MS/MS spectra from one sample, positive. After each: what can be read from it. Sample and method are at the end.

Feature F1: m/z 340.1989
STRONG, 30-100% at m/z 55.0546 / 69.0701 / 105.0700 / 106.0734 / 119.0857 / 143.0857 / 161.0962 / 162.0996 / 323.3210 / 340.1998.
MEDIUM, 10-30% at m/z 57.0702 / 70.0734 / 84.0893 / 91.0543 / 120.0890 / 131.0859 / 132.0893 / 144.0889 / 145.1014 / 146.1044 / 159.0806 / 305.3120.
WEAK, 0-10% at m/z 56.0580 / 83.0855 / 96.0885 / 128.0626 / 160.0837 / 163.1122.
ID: Small ions: 163.1122 C11H15O+, 145.1014 C11H13+, 143.0857 C11H11+, 131.0859 C10H11+, 119.0857 C9H11+, 105.0700 C8H9+, 91.0543 C7H7+, 83.0855 C6H11+, 69.0701 C5H9+, 57.0702 C4H9+, 55.0546 C4H7+. Often a marker: 91.0543 (benzyl or tropylium); isomers are possible. tR 1093 s.

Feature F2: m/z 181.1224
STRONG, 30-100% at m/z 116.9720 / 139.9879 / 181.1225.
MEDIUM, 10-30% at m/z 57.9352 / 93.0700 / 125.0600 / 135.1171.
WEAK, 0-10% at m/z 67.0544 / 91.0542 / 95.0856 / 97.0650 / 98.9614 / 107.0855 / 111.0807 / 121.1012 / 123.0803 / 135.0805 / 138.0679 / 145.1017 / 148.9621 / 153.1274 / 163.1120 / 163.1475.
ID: Likely formula C11H16O2 ([M+H]+, ion C11H17O2+). tR 1081 s.

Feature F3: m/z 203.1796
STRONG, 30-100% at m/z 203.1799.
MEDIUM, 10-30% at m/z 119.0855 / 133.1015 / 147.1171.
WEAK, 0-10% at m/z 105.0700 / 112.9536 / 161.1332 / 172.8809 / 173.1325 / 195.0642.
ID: Tentatively 2,6-di-tert-butyl-4-methylphenol, Cc1cc(C(C)(C)C)c(O)c(C(C)(C)C)c1 (C15H24O, [M+H-H2O]+). (p = 0.54). tR 1094 s.
Peak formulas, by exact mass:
  203.1799 precursor
  173.1325 C13H17+
  161.1332 C12H17+
  147.1171 C11H15+
  133.1015 C10H13+
  119.0855 C9H11+
  105.0700 C8H9+
Ranked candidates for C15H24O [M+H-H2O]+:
  2,6-di-tert-butyl-4-methylphenol, Cc1cc(C(C)(C)C)c(O)c(C(C)(C)C)c1 0.54
  not listed 0.46

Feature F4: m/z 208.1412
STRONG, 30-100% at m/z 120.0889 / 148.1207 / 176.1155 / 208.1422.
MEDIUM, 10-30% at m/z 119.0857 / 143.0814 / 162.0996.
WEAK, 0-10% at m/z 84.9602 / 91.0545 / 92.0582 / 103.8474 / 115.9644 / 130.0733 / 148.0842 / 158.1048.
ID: Ion formula C13H19O2+; adduct and structure open. The selected precursor is its M+1 isotope peak. tR 1077 s.

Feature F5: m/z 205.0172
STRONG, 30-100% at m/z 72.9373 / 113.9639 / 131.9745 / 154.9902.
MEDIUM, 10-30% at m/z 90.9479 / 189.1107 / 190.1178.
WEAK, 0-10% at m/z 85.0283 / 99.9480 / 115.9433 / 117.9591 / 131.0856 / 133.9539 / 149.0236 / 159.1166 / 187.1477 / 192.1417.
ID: Reads as inorganic or metal-containing ion. (p = 0.80). tR 1102 s.

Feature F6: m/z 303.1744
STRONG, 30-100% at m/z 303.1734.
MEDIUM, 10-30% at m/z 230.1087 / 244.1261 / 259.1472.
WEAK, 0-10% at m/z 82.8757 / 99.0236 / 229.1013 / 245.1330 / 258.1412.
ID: Ion formula C22H23O+; adduct and structure open. (p = 0.99). tR 1070 s.
Peak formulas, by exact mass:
  303.1734 precursor
  258.1412 C20H18+•
  245.1330 C19H17+
  230.1087 C18H14+•
  229.1013 C18H13+

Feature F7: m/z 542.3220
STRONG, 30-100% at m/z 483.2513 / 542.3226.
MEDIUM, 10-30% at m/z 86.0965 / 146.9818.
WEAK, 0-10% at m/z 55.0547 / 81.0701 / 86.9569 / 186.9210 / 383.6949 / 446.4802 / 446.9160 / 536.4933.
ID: Best ion formula, uncertain: C26H50NNaO7P+. tR 1065 s.

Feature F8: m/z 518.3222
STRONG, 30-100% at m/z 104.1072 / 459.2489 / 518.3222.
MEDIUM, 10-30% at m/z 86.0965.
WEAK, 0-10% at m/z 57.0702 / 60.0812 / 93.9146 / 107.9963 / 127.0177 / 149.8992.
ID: Probably LPC 16:0, C24H50NO7P, as [M+Na]+. (p = 0.72). tR 1092 s.
Peak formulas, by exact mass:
  518.3222 precursor
  459.2489 C21H41NaO7P+
  104.1072 C5H14NO+
  86.0965 C5H12N+
  60.0812 C3H10N+

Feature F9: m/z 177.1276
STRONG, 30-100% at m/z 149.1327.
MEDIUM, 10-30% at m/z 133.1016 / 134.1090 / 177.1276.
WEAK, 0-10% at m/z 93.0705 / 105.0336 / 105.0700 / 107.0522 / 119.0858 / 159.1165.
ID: Tentatively Pentamethylbenzaldehyde, Cc1c(C)c(C)c(C=O)c(C)c1C (C12H16O, [M+H]+). Class: Benzene and substituted derivatives. (p = 0.50). tR 1093 s.
Peak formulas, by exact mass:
  177.1276 precursor
  149.1327 C11H17+
  134.1090 C10H14+•
  133.1016 C10H13+
  119.0858 C9H11+
  105.0700 C8H9+
Ranked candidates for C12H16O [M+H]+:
  Pentamethylbenzaldehyde, Cc1c(C)c(C)c(C=O)c(C)c1C 0.50
  2-ethyl-3,5,6-trimethylbenzaldehyde, CCc1c(C)cc(C)c(C)c1C=O 0.03
  not listed 0.47

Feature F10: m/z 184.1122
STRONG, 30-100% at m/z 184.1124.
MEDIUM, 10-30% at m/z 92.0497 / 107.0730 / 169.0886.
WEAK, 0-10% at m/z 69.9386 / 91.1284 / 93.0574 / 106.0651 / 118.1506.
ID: [M+H]+ of C13H13N; a weak lead is 4-methyl-N-phenylaniline, Cc1ccc(Nc2ccccc2)cc1 or something close to it. (p = 0.53). tR 1086 s.
Peak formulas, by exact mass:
  184.1124 precursor
  169.0886 C12H11N+•
  107.0730 C7H9N+•
  106.0651 C7H8N+
  93.0574 C6H7N+•
  92.0497 C6H6N+

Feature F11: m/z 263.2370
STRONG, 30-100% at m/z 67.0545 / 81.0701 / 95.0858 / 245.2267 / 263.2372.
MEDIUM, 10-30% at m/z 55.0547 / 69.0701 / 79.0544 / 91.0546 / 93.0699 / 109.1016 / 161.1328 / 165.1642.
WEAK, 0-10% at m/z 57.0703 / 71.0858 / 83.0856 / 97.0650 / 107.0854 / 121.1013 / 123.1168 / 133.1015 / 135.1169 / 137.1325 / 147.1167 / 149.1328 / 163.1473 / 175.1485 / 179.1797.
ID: Ion formula C18H31O+; adduct and structure open. Class: Fatty Acyls. (p = 1.00). tR 1065 s.
Peak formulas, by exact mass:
  263.2372 precursor
  245.2267 C18H29+
  179.1797 C13H23+
  175.1485 C13H19+
  165.1642 C12H21+
  161.1328 C12H17+
  149.1328 C11H17+
  147.1167 C11H15+
  137.1325 C10H17+
  135.1169 C10H15+
  133.1015 C10H13+
  123.1168 C9H15+
  121.1013 C9H13+
  109.1016 C8H13+
  107.0854 C8H11+
  97.0650 C6H9O+
  95.0858 C7H11+
  93.0699 C7H9+
  91.0546 C7H7+
  83.0856 C6H11+
  81.0701 C6H9+
  79.0544 C6H7+
  71.0858 C5H11+
  69.0701 C5H9+
  67.0545 C5H7+
  57.0703 C4H9+
  55.0547 C4H7+

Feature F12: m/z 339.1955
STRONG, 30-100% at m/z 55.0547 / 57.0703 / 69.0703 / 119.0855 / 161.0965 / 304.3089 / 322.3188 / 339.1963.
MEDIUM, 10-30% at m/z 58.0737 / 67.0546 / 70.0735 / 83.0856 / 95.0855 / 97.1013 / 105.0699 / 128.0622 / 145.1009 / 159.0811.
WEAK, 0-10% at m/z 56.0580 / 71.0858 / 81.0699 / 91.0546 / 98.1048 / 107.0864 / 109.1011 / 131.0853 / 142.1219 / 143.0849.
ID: Ion formula C22H27O3+; adduct and structure open. This ion alone may not settle the call. (p = 0.91). tR 1092 s.
Peak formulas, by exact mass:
  339.1963 precursor
  161.0965 C11H13O+
  159.0811 C11H11O+
  145.1009 C11H13+
  143.0849 C11H11+
  131.0853 C10H11+
  128.0622 C10H8+•
  119.0855 C9H11+
  109.1011 C8H13+
  107.0864 C8H11+
  105.0699 C8H9+
  97.1013 C7H13+
  95.0855 C7H11+
  91.0546 C7H7+
  83.0856 C6H11+
  81.0699 C6H9+
  71.0858 C5H11+
  69.0703 C5H9+
  67.0546 C5H7+
  57.0703 C4H9+
  55.0547 C4H7+

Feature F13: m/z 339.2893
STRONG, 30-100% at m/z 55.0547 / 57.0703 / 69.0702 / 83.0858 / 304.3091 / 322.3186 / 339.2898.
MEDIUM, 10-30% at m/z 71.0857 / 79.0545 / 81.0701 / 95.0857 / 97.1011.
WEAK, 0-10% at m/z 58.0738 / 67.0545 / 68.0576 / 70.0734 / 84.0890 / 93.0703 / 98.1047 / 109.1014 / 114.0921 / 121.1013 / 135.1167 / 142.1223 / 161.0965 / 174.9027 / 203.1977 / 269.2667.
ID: Ion formula C21H39O3+; adduct and structure open. (p = 0.96). tR 1097 s.
Peak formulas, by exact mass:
  339.2898 precursor
  161.0965 C11H13O+
  135.1167 C10H15+
  121.1013 C9H13+
  109.1014 C8H13+
  97.1011 C7H13+
  95.0857 C7H11+
  93.0703 C7H9+
  83.0858 C6H11+
  81.0701 C6H9+
  79.0545 C6H7+
  71.0857 C5H11+
  69.0702 C5H9+
  67.0545 C5H7+
  57.0703 C4H9+
  55.0547 C4H7+

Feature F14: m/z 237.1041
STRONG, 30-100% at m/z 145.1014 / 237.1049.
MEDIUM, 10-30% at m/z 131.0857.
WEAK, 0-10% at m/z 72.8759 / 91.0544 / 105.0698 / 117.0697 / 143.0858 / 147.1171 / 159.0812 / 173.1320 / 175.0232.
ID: Small ions: 147.1171 C11H15+, 145.1014 C11H13+, 143.0858 C11H11+, 131.0857 C10H11+, 117.0697 C9H9+, 105.0698 C8H9+, 91.0544 C7H7+. Often a marker: 91.0544 (benzyl or tropylium); isomers are possible. Ranked ion formulas (unconfirmed): C13H18O2P+, score 0.15. tR 1089 s.

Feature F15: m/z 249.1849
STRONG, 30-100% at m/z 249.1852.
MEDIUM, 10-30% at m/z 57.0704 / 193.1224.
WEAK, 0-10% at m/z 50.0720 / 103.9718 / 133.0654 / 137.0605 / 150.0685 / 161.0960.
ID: Tentatively 3',5'-Bis(tert-butyl)-4'-hydroxyacetophenone, CC(=O)c1cc(C(C)(C)C)c(O)c(C(C)(C)C)c1 (C16H24O2, [M+H]+). (p = 0.62). tR 1101 s.
Peak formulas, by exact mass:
  249.1852 precursor
  193.1224 C12H17O2+
  161.0960 C11H13O+
  137.0605 C8H9O2+
  133.0654 C9H9O+
  57.0704 C4H9+
Ranked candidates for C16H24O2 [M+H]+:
  3',5'-Bis(tert-butyl)-4'-hydroxyacetophenone, CC(=O)c1cc(C(C)(C)C)c(O)c(C(C)(C)C)c1 0.62
  methyl 3,5-ditert-butylbenzoate, COC(=O)c1cc(C(C)(C)C)cc(C(C)(C)C)c1 0.09
  COC=C1C=CC(=O)C(C(C)(C)C)=C1C(C)(C)C 0.03
  not listed 0.26

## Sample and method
Sample origin: Camellia sinensis
Mass spectrometer: Thermo Q-Exactive Focus
Sample: treatment: Qian-liang tea; factory: Hunan Baishaxi Tea Factory Co. Ltd; material: dark tea leaves; time: 1 years storage
Title: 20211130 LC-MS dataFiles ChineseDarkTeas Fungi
Tags: Chinese dark teas, fungi
